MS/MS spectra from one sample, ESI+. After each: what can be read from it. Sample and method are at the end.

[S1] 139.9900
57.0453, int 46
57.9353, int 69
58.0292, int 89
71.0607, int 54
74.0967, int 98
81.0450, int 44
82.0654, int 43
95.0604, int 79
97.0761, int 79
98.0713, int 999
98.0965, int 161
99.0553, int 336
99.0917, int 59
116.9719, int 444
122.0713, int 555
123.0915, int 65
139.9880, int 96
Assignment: Reads as inorganic or metal-containing ion. A better scan would help confirm this. Retention 7.6 min.

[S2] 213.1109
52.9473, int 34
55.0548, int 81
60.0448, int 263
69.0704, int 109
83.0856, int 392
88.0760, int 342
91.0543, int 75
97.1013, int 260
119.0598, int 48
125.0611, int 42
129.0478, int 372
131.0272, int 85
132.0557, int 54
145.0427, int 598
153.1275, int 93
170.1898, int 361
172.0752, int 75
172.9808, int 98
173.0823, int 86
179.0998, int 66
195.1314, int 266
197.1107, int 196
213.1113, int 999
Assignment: Best ion formula, uncertain: C11H17O4+. May be an in-source fragment. Retention 7.6 min.

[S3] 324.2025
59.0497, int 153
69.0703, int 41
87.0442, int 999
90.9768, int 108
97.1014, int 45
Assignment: C14H30NO7+; most likely C14H26O7 as [M+NH4]+. No structure assigned. Retention 7.6 min.
Fragment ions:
  59.0497 C3H7O+
  69.0703 C5H9+
  87.0442 C4H7O2+
  97.1014 C7H13+

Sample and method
Acquired on: Q Exactive
This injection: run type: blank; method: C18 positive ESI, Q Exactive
Study: Amerindians UrbanizationGradient
